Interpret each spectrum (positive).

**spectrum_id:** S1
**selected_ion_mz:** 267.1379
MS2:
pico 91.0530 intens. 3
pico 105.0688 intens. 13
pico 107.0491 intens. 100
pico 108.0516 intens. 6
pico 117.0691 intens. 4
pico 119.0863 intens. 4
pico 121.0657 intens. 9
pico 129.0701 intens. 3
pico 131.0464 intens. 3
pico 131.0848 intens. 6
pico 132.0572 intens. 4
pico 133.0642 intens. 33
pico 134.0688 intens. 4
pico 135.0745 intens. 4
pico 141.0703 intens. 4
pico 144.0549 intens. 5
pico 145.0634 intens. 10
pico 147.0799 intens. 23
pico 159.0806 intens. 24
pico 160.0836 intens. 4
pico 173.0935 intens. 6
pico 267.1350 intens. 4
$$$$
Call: Ion C18H19O2+, likely [M+H]+ of C18H18O2; structure open. RT = 238 s.
Peak formulas, by exact mass: 267.1350: C18H19O2+ (precursor); 159.0806: C11H11O+; 147.0799: C10H11O+; 133.0642: C9H9O+; 131.0848: C10H11+; 107.0491: C7H7O+; 105.0688: C8H9+
Ranked candidates for C18H18O2 [M+H]+: 0.08 4b,5,6,10b,11,12-hexahydrochrysene-2,8-diol, Oc1ccc2c(c1)CCC1c3ccc(O)cc3CCC21; 0.05 Oc1ccc2c(c1)CCC1(C2)Cc2ccc(O)cc2C1; 0.04 Oc1ccc2c(c1)CC1(CC2)Cc2ccc(O)cc2C1; 0.83 none of these

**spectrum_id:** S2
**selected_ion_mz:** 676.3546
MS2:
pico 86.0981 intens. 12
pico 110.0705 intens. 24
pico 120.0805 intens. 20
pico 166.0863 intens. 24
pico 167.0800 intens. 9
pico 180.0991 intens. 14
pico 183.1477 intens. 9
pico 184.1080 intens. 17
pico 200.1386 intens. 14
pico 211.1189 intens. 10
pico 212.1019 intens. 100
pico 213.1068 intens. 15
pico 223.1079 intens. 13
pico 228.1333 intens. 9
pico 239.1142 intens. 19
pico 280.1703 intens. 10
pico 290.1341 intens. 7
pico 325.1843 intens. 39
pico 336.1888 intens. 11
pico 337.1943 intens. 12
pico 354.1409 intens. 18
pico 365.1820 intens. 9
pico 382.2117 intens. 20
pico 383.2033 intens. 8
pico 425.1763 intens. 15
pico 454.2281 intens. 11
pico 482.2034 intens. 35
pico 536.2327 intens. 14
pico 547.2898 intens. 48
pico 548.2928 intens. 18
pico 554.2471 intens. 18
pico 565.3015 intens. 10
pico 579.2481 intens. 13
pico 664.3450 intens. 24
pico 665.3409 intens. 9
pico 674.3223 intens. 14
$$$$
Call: Small ions: 120.0805 C8H10N+, 110.0705 C5H8N3+. Often a marker: 120.0805 (phenylalanine immonium), 110.0705 (histidine immonium); isomers are possible. RT = 240 s

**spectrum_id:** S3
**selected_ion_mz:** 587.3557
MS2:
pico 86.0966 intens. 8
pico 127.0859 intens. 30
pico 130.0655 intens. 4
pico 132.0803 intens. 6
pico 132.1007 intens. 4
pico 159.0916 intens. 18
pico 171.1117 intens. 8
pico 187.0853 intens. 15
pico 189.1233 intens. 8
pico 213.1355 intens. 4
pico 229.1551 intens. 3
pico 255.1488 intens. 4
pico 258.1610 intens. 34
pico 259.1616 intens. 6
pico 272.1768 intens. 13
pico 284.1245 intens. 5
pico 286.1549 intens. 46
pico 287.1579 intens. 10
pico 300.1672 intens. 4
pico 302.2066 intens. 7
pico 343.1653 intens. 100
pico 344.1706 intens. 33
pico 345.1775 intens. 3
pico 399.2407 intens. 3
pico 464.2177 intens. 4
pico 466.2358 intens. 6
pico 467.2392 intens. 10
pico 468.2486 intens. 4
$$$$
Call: Small ions: 159.0916 C10H11N2+, 132.0803 C9H10N+, 86.0966 C5H12N+. Often a marker: 159.0916 (tryptophan immonium); isomers are possible. RT = 243 s

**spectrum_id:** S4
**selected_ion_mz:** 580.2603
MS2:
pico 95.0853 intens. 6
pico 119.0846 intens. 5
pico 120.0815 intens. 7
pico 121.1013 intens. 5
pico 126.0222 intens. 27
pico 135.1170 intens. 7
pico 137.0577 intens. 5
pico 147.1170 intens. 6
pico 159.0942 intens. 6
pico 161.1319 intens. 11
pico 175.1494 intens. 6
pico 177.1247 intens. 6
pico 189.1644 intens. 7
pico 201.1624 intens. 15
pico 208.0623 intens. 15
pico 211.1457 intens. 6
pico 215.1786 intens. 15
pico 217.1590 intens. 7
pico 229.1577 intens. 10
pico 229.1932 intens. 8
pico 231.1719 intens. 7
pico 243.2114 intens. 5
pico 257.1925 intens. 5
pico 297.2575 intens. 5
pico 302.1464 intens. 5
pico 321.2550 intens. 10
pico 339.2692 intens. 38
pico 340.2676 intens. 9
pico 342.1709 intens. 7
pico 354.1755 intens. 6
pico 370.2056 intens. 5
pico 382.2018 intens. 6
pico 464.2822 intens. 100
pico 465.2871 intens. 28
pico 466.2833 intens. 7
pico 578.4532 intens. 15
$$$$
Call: Ion formula C26H46NO9S2+; adduct and structure open. RT = 243 s

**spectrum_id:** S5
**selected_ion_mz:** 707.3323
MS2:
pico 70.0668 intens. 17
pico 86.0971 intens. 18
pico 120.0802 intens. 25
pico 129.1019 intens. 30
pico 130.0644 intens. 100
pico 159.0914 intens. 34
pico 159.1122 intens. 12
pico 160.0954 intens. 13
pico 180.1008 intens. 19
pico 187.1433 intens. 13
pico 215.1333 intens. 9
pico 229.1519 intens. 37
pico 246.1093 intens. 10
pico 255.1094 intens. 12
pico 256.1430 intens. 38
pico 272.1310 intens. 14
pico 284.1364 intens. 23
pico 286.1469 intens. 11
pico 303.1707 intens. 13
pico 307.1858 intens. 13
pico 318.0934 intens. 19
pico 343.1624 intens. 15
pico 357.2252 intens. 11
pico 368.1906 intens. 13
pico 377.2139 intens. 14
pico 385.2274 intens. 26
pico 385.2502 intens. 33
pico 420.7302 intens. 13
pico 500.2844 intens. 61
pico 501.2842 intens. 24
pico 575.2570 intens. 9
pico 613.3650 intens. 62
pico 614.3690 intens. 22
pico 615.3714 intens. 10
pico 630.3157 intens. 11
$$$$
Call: Small ions: 159.0914 C10H11N2+, 130.0644 C9H8N+, 129.1019 C6H13N2O+, 120.0802 C8H10N+. Often a marker: 159.0914 (tryptophan immonium), 130.0644 (indole methylene), 120.0802 (phenylalanine immonium); isomers are possible. RT = 246 s

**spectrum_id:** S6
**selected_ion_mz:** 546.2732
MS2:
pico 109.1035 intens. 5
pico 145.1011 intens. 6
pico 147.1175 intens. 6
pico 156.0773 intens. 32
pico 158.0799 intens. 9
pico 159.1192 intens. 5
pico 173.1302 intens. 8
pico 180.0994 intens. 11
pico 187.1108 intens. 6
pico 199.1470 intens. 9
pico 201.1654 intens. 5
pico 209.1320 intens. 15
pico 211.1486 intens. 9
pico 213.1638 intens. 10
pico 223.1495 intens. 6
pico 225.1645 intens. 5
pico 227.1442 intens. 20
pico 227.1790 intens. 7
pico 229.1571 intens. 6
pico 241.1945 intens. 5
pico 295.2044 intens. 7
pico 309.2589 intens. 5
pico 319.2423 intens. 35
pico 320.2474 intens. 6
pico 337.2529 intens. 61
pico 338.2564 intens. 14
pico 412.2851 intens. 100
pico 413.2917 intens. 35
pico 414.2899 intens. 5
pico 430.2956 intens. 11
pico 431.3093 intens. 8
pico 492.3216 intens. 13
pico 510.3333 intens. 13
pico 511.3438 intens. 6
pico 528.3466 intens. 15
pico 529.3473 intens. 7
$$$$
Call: Small ions: 145.1011 C11H13+. RT = 256 s

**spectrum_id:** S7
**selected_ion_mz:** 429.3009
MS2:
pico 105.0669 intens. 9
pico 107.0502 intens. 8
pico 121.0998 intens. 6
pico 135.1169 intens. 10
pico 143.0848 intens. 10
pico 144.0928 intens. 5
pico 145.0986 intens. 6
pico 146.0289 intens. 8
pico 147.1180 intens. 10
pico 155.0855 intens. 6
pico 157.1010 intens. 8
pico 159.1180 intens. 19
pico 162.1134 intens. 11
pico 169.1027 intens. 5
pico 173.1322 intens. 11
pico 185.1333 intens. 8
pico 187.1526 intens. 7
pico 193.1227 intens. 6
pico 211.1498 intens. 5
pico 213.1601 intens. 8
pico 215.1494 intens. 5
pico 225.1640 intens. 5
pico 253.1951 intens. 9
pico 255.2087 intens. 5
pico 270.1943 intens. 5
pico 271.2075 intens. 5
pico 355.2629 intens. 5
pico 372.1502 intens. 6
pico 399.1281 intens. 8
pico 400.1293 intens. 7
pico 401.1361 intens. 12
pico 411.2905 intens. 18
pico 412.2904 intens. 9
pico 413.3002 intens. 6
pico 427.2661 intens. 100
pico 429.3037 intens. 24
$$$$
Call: Best ion formula, uncertain: C27H41O4+. RT = 276 s

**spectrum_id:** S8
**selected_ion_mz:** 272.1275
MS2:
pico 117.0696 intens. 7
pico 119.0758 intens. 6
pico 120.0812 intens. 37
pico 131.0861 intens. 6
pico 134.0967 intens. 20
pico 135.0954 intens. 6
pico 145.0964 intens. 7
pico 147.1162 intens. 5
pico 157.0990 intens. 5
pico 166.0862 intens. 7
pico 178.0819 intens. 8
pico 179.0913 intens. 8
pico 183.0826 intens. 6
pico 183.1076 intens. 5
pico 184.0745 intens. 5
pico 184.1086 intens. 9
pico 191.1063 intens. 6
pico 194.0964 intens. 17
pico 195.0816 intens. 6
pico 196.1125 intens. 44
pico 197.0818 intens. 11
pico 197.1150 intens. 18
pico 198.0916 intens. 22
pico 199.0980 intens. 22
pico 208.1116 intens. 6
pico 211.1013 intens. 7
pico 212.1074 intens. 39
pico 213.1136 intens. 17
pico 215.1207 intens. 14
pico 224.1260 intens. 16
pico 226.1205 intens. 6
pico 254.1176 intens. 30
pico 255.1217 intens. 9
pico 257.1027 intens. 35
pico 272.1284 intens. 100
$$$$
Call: Ion C16H18NO3+, likely [M+H]+ of C16H17NO3; structure open. RT = 286 s.
Peak formulas, by exact mass: 272.1284: C16H18NO3+ (precursor); 254.1176: C16H16NO2+ (H2O lost); 212.1074: C14H14NO+ (C2H4O2 lost); 208.1116: C15H14N+ (CH2O2 + H2O lost); 199.0980: C13H13NO+•; 198.0916: C13H12NO+ (C3H6O2 lost); 196.1125: C14H14N+ (C2H4O3 lost); 194.0964: C14H12N+ (C2H6O3 lost); 191.1063: C12H15O2+ (C4H3NO lost); 184.0745: C12H10NO+ (C4H8O2 lost); 166.0862: C9H12NO2+; 147.1162: C11H15+; 134.0967: C9H12N+; 131.0861: C10H11+; 120.0812: C8H10N+; 117.0696: C9H9+

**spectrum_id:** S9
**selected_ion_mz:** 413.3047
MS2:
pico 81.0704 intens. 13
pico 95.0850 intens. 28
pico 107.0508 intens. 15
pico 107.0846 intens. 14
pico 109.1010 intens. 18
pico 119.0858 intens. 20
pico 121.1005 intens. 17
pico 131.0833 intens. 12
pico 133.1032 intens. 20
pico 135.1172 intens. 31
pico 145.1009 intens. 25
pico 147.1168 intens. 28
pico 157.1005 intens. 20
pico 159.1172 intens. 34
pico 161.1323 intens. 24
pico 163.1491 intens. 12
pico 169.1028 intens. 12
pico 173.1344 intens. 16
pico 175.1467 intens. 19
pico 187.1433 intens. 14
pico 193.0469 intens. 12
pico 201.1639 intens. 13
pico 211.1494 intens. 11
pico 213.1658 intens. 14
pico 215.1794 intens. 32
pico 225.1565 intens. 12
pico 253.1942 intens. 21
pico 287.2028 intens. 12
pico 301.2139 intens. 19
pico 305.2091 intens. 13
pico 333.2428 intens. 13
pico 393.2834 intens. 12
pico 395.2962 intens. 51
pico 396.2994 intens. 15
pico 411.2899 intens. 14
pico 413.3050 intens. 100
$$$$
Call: Ion formula C27H41O3+; adduct and structure open. RT = 310 s.
Peak formulas, by exact mass: 413.3050: C27H41O3+ (precursor); 333.2428: C21H33O3+ (C6H8 lost); 253.1942: C19H25+; 215.1794: C16H23+; 201.1639: C15H21+; 161.1323: C12H17+; 159.1172: C12H15+; 157.1005: C12H13+; 147.1168: C11H15+; 145.1009: C11H13+; 135.1172: C10H15+; 121.1005: C9H13+; 119.0858: C9H11+; 109.1010: C8H13+; 107.0846: C8H11+; 95.0850: C7H11+; 81.0704: C6H9+

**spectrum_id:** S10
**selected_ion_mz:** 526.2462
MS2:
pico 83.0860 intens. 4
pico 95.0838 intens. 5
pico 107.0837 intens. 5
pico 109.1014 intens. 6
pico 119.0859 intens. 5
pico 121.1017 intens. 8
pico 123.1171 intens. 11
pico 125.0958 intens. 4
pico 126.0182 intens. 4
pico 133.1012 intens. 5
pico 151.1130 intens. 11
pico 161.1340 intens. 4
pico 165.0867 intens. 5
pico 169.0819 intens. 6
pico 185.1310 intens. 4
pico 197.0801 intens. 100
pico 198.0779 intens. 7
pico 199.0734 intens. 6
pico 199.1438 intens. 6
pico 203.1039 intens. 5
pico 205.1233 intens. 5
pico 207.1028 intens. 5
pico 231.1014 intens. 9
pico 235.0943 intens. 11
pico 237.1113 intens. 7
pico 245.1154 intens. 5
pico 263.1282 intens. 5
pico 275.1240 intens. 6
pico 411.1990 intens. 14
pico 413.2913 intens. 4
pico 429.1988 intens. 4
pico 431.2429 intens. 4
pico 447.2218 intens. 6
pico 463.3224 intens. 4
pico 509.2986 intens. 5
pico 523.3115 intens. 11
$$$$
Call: Small ions: 133.1012 C10H13+, 123.1171 C9H15+, 121.1017 C9H13+, 109.1014 C8H13+. RT = 327 s

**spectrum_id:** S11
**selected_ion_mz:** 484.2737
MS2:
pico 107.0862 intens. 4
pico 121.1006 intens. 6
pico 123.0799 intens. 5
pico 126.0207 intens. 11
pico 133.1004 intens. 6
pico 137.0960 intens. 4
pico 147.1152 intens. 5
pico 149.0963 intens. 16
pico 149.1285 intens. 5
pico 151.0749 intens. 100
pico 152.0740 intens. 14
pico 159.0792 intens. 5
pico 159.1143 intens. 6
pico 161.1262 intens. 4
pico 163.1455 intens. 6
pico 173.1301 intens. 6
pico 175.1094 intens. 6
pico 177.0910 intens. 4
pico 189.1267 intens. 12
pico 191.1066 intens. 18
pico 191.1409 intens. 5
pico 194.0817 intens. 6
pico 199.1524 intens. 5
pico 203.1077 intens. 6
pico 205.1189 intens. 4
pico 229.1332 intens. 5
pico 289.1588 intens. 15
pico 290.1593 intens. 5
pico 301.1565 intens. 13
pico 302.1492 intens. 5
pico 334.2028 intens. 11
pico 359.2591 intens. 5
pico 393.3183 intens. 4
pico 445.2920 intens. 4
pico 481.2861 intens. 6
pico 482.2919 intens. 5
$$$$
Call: Ion C25H42NO6S+, likely [M+H]+ of C25H41NO6S; structure open. Likely class: Prenol lipids. RT = 333 s.
Peak formulas, by exact mass: 359.2591: C23H35O3+; 334.2028: C16H32NO4S+; 194.0817: C10H12NO3+; 191.1066: C12H15O2+; 189.1267: C13H17O+; 177.0910: C11H13O2+; 159.0792: C11H11O+; 152.0740: C5H14NO2S+; 151.0749: C9H11O2+; 149.0963: C10H13O+; 137.0960: C9H13O+; 133.1004: C10H13+; 123.0799: C8H11O+; 121.1006: C9H13+; 107.0862: C8H11+
Ranked candidates for C25H41NO6S [M+H]+: 0.17 Cc1c(O)cc2c(c1C)OC(C)(CCCC(C)CCCC(C)C(=O)NCCS(=O)(=O)O)CC2 (in silico); 0.83 none of these

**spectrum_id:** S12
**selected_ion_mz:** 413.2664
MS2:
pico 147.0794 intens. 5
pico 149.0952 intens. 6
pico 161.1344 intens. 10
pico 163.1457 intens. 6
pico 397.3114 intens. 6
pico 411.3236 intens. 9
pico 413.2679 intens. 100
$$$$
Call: Best ion formula, uncertain: C24H38NaO4+. This scan alone may not settle the call. RT = 375 s

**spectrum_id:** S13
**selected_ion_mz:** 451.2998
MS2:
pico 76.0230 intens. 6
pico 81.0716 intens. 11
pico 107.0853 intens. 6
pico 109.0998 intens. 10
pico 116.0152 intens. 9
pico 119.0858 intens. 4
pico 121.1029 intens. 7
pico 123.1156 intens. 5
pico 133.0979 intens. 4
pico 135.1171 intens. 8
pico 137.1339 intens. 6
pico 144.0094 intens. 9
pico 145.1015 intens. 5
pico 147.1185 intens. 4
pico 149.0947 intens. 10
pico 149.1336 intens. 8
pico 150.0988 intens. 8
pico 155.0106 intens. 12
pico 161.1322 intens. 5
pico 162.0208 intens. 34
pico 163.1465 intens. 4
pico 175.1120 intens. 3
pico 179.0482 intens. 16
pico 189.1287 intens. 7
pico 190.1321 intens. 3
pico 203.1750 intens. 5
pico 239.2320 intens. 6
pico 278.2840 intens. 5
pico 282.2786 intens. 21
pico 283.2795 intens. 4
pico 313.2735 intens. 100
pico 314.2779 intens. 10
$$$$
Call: Small ions: 161.1322 C12H17+, 145.1015 C11H13+, 135.1171 C10H15+, 107.0853 C8H11+. RT = 388 s

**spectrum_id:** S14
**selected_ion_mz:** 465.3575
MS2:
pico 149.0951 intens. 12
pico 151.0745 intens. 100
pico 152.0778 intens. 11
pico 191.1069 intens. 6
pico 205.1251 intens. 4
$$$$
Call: Best ion formula, uncertain: C28H49O5+. This ion alone may not settle the call. RT = 424 s.
Peak formulas, by exact mass: 191.1069: C12H15O2+; 151.0745: C9H11O2+; 149.0951: C10H13O+

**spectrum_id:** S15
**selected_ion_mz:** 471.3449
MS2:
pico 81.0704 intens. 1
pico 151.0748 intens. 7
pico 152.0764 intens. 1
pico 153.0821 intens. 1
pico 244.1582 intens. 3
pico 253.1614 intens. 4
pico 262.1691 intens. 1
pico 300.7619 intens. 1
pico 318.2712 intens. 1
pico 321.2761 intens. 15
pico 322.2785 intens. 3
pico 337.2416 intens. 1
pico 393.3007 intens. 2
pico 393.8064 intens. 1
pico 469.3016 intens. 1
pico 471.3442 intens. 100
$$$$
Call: Best ion formula, uncertain: C28H48NaO4+. This scan alone may not settle the call. RT = 467 s.
Peak formulas, by exact mass: 471.3442: C28H48NaO4+ (precursor); 393.3007: C24H41O4+ (C4H7Na lost); 321.2761: C19H38NaO2+; 151.0748: C9H11O2+; 81.0704: C6H9+

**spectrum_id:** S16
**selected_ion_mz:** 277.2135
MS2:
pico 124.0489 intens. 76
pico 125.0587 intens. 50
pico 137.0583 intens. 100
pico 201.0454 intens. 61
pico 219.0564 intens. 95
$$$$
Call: Ion formula C16H30NaO2+; adduct and structure open. This ion alone may not settle the call. RT = 475 s

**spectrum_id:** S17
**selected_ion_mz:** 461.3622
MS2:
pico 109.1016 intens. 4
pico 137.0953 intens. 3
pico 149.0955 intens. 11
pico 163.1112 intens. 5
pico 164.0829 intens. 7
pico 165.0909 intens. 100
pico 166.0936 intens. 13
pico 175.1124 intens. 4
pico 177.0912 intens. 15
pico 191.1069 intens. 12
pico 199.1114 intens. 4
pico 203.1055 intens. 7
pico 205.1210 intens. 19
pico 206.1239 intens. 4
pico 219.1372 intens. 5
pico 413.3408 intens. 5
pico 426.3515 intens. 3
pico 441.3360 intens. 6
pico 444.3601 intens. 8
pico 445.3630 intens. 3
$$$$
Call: Ion C29H49O4+, likely [M+H]+ of C29H48O4; structure open. RT = 485 s.
Peak formulas, by exact mass: 413.3408: C28H45O2+ (CH4O2 lost); 219.1372: C14H19O2+; 203.1055: C13H15O2+; 199.1114: C14H15O+; 191.1069: C12H15O2+; 177.0912: C11H13O2+; 165.0909: C10H13O2+; 163.1112: C11H15O+; 149.0955: C10H13O+; 109.1016: C8H13+
Ranked candidates for C29H48O4 [M+H]+: 0.30 13'-carboxy-alpha-tocopherol, Cc1c(C)c2c(c(C)c1O)CCC(C)(CCCC(C)CCCC(C)CCCC(C)C(=O)O)O2; 0.70 none of these

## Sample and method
Species: Mus musculus
MS platform: impact
Preparation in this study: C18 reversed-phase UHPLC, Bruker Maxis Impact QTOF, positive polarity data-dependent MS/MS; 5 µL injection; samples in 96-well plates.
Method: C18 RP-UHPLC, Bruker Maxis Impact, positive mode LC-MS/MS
Keywords: GNPS, Metabolomics, mus musculus
